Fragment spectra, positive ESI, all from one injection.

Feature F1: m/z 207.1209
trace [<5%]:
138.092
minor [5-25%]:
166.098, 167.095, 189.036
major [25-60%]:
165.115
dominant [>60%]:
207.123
Best ion formula, uncertain: C8H16N4NaO+. This ion alone may not settle the call. Retention 520 s.

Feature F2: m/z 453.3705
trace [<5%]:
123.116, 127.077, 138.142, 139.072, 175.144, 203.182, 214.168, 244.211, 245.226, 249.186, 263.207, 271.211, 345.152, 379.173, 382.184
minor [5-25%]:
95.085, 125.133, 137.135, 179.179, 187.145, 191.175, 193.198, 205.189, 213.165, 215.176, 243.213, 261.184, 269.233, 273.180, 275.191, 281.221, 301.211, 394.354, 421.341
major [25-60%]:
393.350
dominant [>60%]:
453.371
Ion formula C31H49O2+; adduct and structure open. This scan alone may not settle the call. Retention 526 s.

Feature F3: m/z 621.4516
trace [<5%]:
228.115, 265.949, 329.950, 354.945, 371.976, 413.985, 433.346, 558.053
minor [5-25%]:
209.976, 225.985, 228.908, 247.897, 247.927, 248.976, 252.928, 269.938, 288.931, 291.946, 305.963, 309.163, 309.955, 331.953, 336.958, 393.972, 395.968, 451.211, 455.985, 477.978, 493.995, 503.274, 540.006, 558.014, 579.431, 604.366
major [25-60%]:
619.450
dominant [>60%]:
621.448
Best ion formula, uncertain: C38H62NaO5+. This ion alone may not settle the call. Retention 536 s.

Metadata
Organism: Homo sapiens
Acquired on: maXis
Preparation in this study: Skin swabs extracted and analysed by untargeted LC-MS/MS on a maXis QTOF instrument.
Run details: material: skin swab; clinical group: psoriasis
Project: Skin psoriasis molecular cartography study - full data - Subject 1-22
Keywords: Skin, Psoriasis
